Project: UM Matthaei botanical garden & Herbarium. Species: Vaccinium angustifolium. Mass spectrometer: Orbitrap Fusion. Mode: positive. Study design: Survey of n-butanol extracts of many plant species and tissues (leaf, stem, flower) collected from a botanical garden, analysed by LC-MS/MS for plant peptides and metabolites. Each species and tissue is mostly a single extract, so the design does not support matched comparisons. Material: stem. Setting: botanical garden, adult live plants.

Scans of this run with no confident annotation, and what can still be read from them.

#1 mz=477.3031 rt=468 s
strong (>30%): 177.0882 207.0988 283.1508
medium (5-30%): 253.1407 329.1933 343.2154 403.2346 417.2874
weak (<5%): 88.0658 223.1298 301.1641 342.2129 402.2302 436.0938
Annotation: Unknown.

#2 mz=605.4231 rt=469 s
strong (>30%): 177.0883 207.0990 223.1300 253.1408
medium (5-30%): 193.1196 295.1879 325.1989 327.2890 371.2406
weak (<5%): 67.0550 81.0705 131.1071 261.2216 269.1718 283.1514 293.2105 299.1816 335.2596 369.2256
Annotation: Candidate ion formulas, none certain: C30H62NaO10+, score 0.11.

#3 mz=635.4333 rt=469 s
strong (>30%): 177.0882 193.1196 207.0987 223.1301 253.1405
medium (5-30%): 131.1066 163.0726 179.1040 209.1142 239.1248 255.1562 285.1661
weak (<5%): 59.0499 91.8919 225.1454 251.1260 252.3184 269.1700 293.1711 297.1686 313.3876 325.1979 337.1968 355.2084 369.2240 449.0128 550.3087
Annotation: Best ion formula, uncertain: C40H59O6+. A better scan would help confirm this. Some main peaks are unassigned, so the spectrum may be mixed.

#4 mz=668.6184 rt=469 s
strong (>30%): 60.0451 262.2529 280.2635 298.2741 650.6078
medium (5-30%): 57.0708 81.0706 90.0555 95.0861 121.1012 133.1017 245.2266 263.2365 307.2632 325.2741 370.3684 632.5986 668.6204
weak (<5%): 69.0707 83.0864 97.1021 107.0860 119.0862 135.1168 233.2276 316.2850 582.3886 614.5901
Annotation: Likely formula C41H81NO5 ([M+H]+, ion C41H82NO5+).
Peaks:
- 668.6204 C41H82NO5+ (precursor)
- 650.6078 C41H80NO4+ loss of H2O
- 632.5986 C41H78NO3+ loss of 2 H2O
- 370.3684 C23H48NO2+
- 325.2741 C20H37O3+
- 316.2850 C18H38NO3+
- 307.2632 C20H35O2+
- 298.2741 C18H36NO2+
- 280.2635 C18H34NO+
- 263.2365 C18H31O+
- 262.2529 C18H32N+
- 245.2266 C18H29+
- 135.1168 C10H15+
- 133.1017 C10H13+
- 121.1012 C9H13+
- 107.0860 C8H11+
- 95.0861 C7H11+
- 90.0555 C3H8NO2+
- 83.0864 C6H11+
- 81.0706 C6H9+
- 69.0707 C5H9+
- 60.0451 C2H6NO+
- 57.0708 C4H9+

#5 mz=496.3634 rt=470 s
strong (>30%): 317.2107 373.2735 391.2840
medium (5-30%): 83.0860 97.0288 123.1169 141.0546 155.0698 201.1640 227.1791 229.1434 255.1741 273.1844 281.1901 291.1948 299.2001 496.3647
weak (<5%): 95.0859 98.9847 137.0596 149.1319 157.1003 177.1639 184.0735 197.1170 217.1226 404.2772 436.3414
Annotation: Best ion formula, uncertain: C28H50NO6+.
Peaks:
- 496.3647 C28H50NO6+ (precursor)
- 436.3414 C26H46NO4+ loss of C2H4O2
- 391.2840 C24H39O4+
- 291.1948 C18H27O3+
- 255.1741 C18H23O+
- 229.1434 C12H21O4+
- 227.1791 C17H23+
- 217.1226 C14H17O2+
- 201.1640 C15H21+
- 155.0698 C8H11O3+
- 141.0546 C7H9O3+
- 123.1169 C9H15+
- 97.0288 C5H5O2+
- 83.0860 C6H11+

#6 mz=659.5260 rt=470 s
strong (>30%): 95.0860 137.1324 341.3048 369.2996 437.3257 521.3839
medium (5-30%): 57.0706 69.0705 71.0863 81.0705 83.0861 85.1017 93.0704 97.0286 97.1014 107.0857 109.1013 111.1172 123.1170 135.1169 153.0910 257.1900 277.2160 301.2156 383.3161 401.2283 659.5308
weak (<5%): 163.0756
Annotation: Small ions: 137.1324 C10H17+, 135.1169 C10H15+, 123.1170 C9H15+, 111.1172 C8H15+, 109.1013 C8H13+, 107.0857 C8H11+, 97.1014 C7H13+, 97.0286 C5H5O2+, 95.0860 C7H11+, 93.0704 C7H9+, 85.1017 C6H13+, 83.0861 C6H11+, 81.0705 C6H9+, 71.0863 C5H11+, 69.0705 C5H9+, 57.0706 C4H9+. Candidate ion formulas, none certain: C41H71O6+, score 0.49.

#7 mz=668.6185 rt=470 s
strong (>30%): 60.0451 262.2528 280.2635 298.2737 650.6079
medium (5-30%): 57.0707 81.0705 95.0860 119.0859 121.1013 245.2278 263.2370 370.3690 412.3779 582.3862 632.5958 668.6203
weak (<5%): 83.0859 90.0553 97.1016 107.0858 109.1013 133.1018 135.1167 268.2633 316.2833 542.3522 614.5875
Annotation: Likely formula C41H81NO5 ([M+H]+, ion C41H82NO5+).
Peaks:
- 668.6203 C41H82NO5+ (precursor)
- 650.6079 C41H80NO4+ loss of H2O
- 632.5958 C41H78NO3+ loss of 2 H2O
- 614.5875 C41H76NO2+ loss of 3 H2O
- 412.3779 C25H50NO3+
- 370.3690 C23H48NO2+
- 316.2833 C18H38NO3+
- 298.2737 C18H36NO2+
- 280.2635 C18H34NO+
- 268.2633 C17H34NO+
- 263.2370 C18H31O+
- 262.2528 C18H32N+
- 245.2278 C18H29+
- 133.1018 C10H13+
- 121.1013 C9H13+
- 119.0859 C9H11+
- 109.1013 C8H13+
- 107.0858 C8H11+
- 97.1016 C7H13+
- 95.0860 C7H11+
- 90.0553 C3H8NO2+
- 83.0859 C6H11+
- 81.0705 C6H9+
- 60.0451 C2H6NO+
- 57.0707 C4H9+

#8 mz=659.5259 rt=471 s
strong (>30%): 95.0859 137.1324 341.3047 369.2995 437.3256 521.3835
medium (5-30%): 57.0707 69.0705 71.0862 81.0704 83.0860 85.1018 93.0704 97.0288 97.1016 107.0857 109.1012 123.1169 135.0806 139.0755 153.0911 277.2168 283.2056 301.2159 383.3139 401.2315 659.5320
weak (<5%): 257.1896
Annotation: Candidate ion formulas, none certain: C41H71O6+, score 0.76. Top candidate: [M+H]+ of C41H70O6. Under C41H71O6+: fragments: 521.3835 C31H53O6+, 437.3256 C26H45O5+, 369.2995 C22H41O4+, 341.3047 C21H41O3+, 301.2159 C20H29O2+, 283.2056 C20H27O+, 277.2168 C18H29O2+, 257.1896 C18H25O+, 153.0911 C9H13O2+, 139.0755 C8H11O2+, 137.1324 C10H17+, 135.0806 C9H11O+, 123.1169 C9H15+, 109.1012 C8H13+, 107.0857 C8H11+, 97.1016 C7H13+, 97.0288 C5H5O2+, 95.0859 C7H11+, 93.0704 C7H9+, 85.1018 C6H13+, 83.0860 C6H11+, 81.0704 C6H9+, 71.0862 C5H11+, 69.0705 C5H9+, 57.0707 C4H9+.

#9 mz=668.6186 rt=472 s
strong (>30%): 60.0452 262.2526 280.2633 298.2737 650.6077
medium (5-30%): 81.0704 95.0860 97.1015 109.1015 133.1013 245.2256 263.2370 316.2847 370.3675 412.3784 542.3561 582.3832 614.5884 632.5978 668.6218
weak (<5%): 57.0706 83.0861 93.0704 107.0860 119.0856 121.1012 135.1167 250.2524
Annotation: Likely formula C41H81NO5 ([M+H]+, ion C41H82NO5+).
Peaks:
- 668.6218 C41H82NO5+ (precursor)
- 650.6077 C41H80NO4+ loss of H2O
- 632.5978 C41H78NO3+ loss of 2 H2O
- 614.5884 C41H76NO2+ loss of 3 H2O
- 412.3784 C25H50NO3+
- 370.3675 C23H48NO2+
- 316.2847 C18H38NO3+
- 298.2737 C18H36NO2+
- 280.2633 C18H34NO+
- 263.2370 C18H31O+
- 262.2526 C18H32N+
- 250.2524 C17H32N+
- 245.2256 C18H29+
- 135.1167 C10H15+
- 133.1013 C10H13+
- 121.1012 C9H13+
- 119.0856 C9H11+
- 109.1015 C8H13+
- 97.1015 C7H13+
- 95.0860 C7H11+
- 83.0861 C6H11+
- 81.0704 C6H9+
- 60.0452 C2H6NO+
- 57.0706 C4H9+

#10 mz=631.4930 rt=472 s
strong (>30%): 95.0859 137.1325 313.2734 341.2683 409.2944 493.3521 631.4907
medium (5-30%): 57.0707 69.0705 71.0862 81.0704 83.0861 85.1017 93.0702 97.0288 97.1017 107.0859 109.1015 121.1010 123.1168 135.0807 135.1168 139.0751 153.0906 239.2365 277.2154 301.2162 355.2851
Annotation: Best ion formula, uncertain: C39H67O6+.
Peaks:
- 631.4907 C39H67O6+ (precursor)
- 493.3521 C29H49O6+
- 409.2944 C24H41O5+
- 355.2851 C21H39O4+
- 341.2683 C20H37O4+
- 313.2734 C19H37O3+
- 301.2162 C20H29O2+
- 277.2154 C18H29O2+
- 239.2365 C16H31O+
- 153.0906 C9H13O2+
- 139.0751 C8H11O2+
- 137.1325 C10H17+
- 135.1168 C10H15+
- 135.0807 C9H11O+
- 123.1168 C9H15+
- 121.1010 C9H13+
- 109.1015 C8H13+
- 107.0859 C8H11+
- 97.1017 C7H13+
- 97.0288 C5H5O2+
- 95.0859 C7H11+
- 93.0702 C7H9+
- 85.1017 C6H13+
- 83.0861 C6H11+
- 81.0704 C6H9+
- 71.0862 C5H11+
- 69.0705 C5H9+
- 57.0707 C4H9+

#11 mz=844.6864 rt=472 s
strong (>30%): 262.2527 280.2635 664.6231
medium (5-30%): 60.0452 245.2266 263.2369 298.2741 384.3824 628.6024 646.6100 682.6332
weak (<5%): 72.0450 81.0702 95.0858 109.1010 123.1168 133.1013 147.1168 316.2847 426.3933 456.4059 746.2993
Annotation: A weak lead: HexCer 42:1;O4, C48H93NO10, [M+H]+.
Peaks:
- 682.6332 C42H84NO5+
- 664.6231 C42H82NO4+
- 384.3824 C24H50NO2+
- 298.2741 C18H36NO2+
- 280.2635 C18H34NO+
- 263.2369 C18H31O+
- 262.2527 C18H32N+
- 245.2266 C18H29+
- 60.0452 C2H6NO+

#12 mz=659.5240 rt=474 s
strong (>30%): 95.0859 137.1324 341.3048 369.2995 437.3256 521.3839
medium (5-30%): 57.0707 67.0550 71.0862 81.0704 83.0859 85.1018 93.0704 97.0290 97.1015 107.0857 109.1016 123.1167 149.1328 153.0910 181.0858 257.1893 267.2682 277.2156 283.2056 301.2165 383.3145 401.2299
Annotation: Best ion formula, uncertain: C39H72NaO6+. This spectrum alone may not be enough to confirm it.
Peaks:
- 341.3048 C21H41O3+
- 301.2165 C20H29O2+
- 283.2056 C20H27O+
- 277.2156 C18H29O2+
- 267.2682 C18H35O+
- 257.1893 C18H25O+
- 181.0858 C10H13O3+
- 153.0910 C9H13O2+
- 149.1328 C11H17+
- 137.1324 C10H17+
- 123.1167 C9H15+
- 109.1016 C8H13+
- 107.0857 C8H11+
- 97.1015 C7H13+
- 97.0290 C5H5O2+
- 95.0859 C7H11+
- 93.0704 C7H9+
- 85.1018 C6H13+
- 83.0859 C6H11+
- 81.0704 C6H9+
- 71.0862 C5H11+
- 67.0550 C5H7+
- 57.0707 C4H9+

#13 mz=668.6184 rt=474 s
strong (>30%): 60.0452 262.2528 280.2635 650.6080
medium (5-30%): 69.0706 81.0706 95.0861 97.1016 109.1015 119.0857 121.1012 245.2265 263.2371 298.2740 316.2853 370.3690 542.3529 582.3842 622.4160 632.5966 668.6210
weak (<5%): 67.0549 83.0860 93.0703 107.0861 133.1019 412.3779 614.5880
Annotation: Likely formula C41H81NO5 ([M+H]+, ion C41H82NO5+).
Peaks:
- 668.6210 C41H82NO5+ (precursor)
- 650.6080 C41H80NO4+ loss of H2O
- 632.5966 C41H78NO3+ loss of 2 H2O
- 412.3779 C25H50NO3+
- 370.3690 C23H48NO2+
- 316.2853 C18H38NO3+
- 298.2740 C18H36NO2+
- 280.2635 C18H34NO+
- 263.2371 C18H31O+
- 262.2528 C18H32N+
- 245.2265 C18H29+
- 133.1019 C10H13+
- 121.1012 C9H13+
- 119.0857 C9H11+
- 109.1015 C8H13+
- 107.0861 C8H11+
- 97.1016 C7H13+
- 95.0861 C7H11+
- 93.0703 C7H9+
- 83.0860 C6H11+
- 81.0706 C6H9+
- 69.0706 C5H9+
- 60.0452 C2H6NO+

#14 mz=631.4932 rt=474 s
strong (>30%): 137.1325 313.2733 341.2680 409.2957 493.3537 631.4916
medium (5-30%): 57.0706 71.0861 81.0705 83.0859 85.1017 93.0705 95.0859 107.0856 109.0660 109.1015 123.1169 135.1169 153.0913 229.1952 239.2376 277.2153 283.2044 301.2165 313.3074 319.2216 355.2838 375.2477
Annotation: Best ion formula, uncertain: C39H67O6+.
Peaks:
- 631.4916 C39H67O6+ (precursor)
- 493.3537 C29H49O6+
- 409.2957 C24H41O5+
- 355.2838 C21H39O4+
- 341.2680 C20H37O4+
- 313.2733 C19H37O3+
- 301.2165 C20H29O2+
- 283.2044 C20H27O+
- 277.2153 C18H29O2+
- 239.2376 C16H31O+
- 229.1952 C17H25+
- 153.0913 C9H13O2+
- 137.1325 C10H17+
- 135.1169 C10H15+
- 123.1169 C9H15+
- 109.1015 C8H13+
- 107.0856 C8H11+
- 95.0859 C7H11+
- 93.0705 C7H9+
- 85.1017 C6H13+
- 83.0859 C6H11+
- 81.0705 C6H9+
- 71.0861 C5H11+
- 57.0706 C4H9+

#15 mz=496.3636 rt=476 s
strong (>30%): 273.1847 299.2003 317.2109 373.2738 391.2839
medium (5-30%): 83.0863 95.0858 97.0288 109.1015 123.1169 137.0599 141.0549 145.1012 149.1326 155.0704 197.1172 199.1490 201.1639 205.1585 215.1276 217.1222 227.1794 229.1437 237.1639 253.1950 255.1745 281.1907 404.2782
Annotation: Best ion formula, uncertain: C28H50NO6+.
Peaks:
- 391.2839 C24H39O4+
- 255.1745 C18H23O+
- 253.1950 C19H25+
- 237.1639 C18H21+
- 229.1437 C12H21O4+
- 227.1794 C17H23+
- 217.1222 C14H17O2+
- 215.1276 C11H19O4+
- 205.1585 C14H21O+
- 201.1639 C15H21+
- 199.1490 C15H19+
- 197.1172 C11H17O3+
- 155.0704 C8H11O3+
- 149.1326 C11H17+
- 145.1012 C11H13+
- 141.0549 C7H9O3+
- 137.0599 C8H9O2+
- 123.1169 C9H15+
- 109.1015 C8H13+
- 97.0288 C5H5O2+
- 95.0858 C7H11+
- 83.0863 C6H11+

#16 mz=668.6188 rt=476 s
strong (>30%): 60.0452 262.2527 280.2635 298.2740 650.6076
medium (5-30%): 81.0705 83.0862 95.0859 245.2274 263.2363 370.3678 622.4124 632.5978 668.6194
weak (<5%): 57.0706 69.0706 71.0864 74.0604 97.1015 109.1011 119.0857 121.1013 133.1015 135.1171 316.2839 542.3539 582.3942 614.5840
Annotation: Likely formula C41H81NO5 ([M+H]+, ion C41H82NO5+).
Peaks:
- 668.6194 C41H82NO5+ (precursor)
- 650.6076 C41H80NO4+ loss of H2O
- 632.5978 C41H78NO3+ loss of 2 H2O
- 370.3678 C23H48NO2+
- 316.2839 C18H38NO3+
- 298.2740 C18H36NO2+
- 280.2635 C18H34NO+
- 263.2363 C18H31O+
- 262.2527 C18H32N+
- 245.2274 C18H29+
- 133.1015 C10H13+
- 119.0857 C9H11+
- 97.1015 C7H13+
- 95.0859 C7H11+
- 83.0862 C6H11+
- 81.0705 C6H9+
- 60.0452 C2H6NO+

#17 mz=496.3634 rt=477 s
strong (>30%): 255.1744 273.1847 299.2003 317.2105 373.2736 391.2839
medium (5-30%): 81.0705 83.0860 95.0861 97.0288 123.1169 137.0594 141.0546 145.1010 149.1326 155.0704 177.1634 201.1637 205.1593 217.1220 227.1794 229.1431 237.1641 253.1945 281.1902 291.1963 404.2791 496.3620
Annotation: Best ion formula, uncertain: C28H50NO6+.
Peaks:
- 496.3620 C28H50NO6+ (precursor)
- 391.2839 C24H39O4+
- 291.1963 C18H27O3+
- 255.1744 C18H23O+
- 253.1945 C19H25+
- 237.1641 C18H21+
- 229.1431 C12H21O4+
- 227.1794 C17H23+
- 217.1220 C14H17O2+
- 205.1593 C14H21O+
- 201.1637 C15H21+
- 177.1634 C13H21+
- 155.0704 C8H11O3+
- 149.1326 C11H17+
- 145.1010 C11H13+
- 141.0546 C7H9O3+
- 137.0594 C8H9O2+
- 123.1169 C9H15+
- 97.0288 C5H5O2+
- 95.0861 C7H11+
- 83.0860 C6H11+
- 81.0705 C6H9+

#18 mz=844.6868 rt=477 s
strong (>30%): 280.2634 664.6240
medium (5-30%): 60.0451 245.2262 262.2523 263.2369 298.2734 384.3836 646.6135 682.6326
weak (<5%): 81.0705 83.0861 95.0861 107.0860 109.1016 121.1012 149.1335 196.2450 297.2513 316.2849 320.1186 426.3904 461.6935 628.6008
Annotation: A weak lead: HexCer 42:1;O4, C48H93NO10, [M+H]+.
Peaks:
- 682.6326 C42H84NO5+
- 664.6240 C42H82NO4+
- 646.6135 C42H80NO3+
- 384.3836 C24H50NO2+
- 298.2734 C18H36NO2+
- 280.2634 C18H34NO+
- 263.2369 C18H31O+
- 262.2523 C18H32N+
- 245.2262 C18H29+
- 60.0451 C2H6NO+

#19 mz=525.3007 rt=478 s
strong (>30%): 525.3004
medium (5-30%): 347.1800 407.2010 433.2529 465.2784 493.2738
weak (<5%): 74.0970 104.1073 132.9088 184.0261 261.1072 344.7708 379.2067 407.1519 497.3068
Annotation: Losses from the precursor: CH4O to 493.2738, C2H4O2 to 465.2784. Small ions: 74.0970 C4H12N+. Candidate ion formulas, none certain: C27H45N2O6S+, score 0.11.
